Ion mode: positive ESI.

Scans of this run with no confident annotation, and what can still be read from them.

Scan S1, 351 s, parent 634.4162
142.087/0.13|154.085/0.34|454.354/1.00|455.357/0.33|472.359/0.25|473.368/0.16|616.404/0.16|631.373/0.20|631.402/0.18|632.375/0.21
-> Losses from the precursor: H2O to 616.404. Low-mass fragments fit 142.087 C7H12NO2+. No confident formula. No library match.

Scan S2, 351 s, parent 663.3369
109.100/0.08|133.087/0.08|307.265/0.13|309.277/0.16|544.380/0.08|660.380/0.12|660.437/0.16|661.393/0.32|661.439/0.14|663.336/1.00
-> No confident formula. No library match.

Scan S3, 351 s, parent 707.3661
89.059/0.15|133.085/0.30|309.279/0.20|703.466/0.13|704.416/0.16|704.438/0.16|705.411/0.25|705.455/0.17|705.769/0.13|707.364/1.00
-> Low-mass fragments fit 89.059 C4H9O2+. Possible markers: 89.059 (polyethylene glycol unit). No confident formula. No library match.

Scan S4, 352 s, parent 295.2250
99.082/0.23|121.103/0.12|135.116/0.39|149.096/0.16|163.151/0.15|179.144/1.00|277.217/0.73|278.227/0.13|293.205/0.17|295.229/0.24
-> Low-mass fragments fit 149.096 C10H13O+, 135.116 C10H15+. No confident formula. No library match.

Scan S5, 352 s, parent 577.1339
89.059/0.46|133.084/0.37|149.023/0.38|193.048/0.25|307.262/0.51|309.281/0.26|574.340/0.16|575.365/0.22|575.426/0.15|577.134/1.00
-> Tentative composition C30H25O12+. Much of the strong signal is not assigned to this ion.

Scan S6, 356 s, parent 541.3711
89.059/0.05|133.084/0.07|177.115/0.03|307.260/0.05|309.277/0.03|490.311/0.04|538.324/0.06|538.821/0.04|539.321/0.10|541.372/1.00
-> Low-mass fragments fit 89.059 C4H9O2+. Possible markers: 89.059 (polyethylene glycol unit). No confident formula. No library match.

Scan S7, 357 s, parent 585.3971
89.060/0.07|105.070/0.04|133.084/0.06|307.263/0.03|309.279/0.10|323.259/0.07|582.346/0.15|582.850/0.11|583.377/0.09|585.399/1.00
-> Low-mass fragments fit 105.070 C8H9+, 89.060 C4H9O2+. Possible markers: 89.060 (polyethylene glycol unit). No confident formula. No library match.

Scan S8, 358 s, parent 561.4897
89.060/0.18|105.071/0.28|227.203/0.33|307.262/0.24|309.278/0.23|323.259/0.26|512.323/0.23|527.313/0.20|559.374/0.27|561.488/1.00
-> Tentative composition C36H65O4+. This scan alone may not settle the call.
